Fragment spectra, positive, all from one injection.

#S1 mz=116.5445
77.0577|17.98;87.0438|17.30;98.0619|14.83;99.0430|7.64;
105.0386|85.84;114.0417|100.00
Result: Unknown. It comes off at 50 s.

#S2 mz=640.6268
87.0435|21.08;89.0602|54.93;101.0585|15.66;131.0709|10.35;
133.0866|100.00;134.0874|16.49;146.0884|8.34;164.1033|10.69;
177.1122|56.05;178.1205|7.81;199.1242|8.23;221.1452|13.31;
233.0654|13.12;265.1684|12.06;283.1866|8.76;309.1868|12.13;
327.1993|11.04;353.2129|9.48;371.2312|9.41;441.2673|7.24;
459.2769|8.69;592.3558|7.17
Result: Small ions: 89.0602 C4H9O2+, 87.0435 C4H7O2+. It comes off at 246 s.

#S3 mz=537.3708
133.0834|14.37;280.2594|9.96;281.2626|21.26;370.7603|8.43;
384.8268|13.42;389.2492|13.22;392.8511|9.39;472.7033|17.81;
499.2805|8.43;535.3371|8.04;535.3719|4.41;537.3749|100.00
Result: Ion formula probably C29H54NaO7+. Another ion of the same compound would help confirm this. It comes off at 494 s.

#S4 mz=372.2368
107.0699|100.00 C4H11O3+;125.0819|14.18;151.0913|13.13;183.0641|11.91;
187.0250|51.86;223.1440|12.43;254.8801|19.97;268.2650|18.21;
274.1681|11.73;275.2610|85.99 C16H35O3+ loss of H3NO3S;276.2643|12.43;293.0466|15.42;
307.2657|9.11;308.8992|14.88;310.9120|15.23;329.8854|20.31;
341.3833|12.61;351.0283|3.33;353.2653|8.58;355.2112|24.34 C16H35O6S+ loss of NH3;
356.2104|10.86 C15H34NO6S+ loss of CH4;370.2919|8.23
Result: [M+NH4]+ of C16H34O6S; a weak lead is 2-(2-dodecoxyethoxy)ethyl hydrogen sulfate, CCCCCCCCCCCCOCCOCCOS(=O)(=O)O or something close to it. Confidence 0.61. It comes off at 359 s.
Structure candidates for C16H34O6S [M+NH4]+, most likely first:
2-(2-dodecoxyethoxy)ethyl hydrogen sulfate, CCCCCCCCCCCCOCCOCCOS(=O)(=O)O: 0.61
not listed: 0.39

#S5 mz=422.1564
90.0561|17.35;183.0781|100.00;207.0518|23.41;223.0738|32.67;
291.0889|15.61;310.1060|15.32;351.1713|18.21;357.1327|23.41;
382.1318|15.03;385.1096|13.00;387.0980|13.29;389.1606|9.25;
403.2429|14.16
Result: Tentative formulas, best first: C22H25NNaO6+ 0.10. Small ions: 90.0561 C3H8NO2+. It comes off at 139 s.

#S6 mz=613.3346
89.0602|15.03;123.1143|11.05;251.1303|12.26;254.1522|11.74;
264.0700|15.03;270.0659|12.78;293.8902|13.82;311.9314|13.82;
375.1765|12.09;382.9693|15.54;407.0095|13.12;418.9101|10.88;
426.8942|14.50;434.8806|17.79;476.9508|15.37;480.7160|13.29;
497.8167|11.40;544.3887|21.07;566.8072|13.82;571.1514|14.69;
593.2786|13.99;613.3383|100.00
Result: Ion formula probably C26H54NaO14+. Another ion of the same compound would help confirm this. Much of the strong signal is not assigned to this ion. It comes off at 180 s.

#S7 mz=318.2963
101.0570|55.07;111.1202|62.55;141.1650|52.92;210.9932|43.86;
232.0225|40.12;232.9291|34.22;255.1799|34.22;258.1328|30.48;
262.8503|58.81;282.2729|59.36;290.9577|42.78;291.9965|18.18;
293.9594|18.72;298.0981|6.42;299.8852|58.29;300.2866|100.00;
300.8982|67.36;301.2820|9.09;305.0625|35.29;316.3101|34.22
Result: Mass differences fit H2O to 300.2866, 2 H2O to 282.2729. Small ions: 141.1650 C10H21+. It comes off at 318 s.

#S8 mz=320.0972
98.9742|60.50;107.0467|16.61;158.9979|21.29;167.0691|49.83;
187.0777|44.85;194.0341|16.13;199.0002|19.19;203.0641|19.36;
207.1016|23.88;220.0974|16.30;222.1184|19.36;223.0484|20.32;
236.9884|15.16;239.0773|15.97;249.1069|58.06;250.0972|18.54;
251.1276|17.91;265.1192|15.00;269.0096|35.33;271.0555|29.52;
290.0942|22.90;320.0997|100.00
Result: Mass differences fit H3PO4 to 222.1184. It comes off at 163 s.

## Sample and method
Source: Homo sapiens
Instrument: maXis
Material: facial skin swab
Method: C18 reverse phase, ESI positive, maXis
Extract: ethanol-water 1:1
Clinical group: healthy
Dataset: Shiseido skin samples
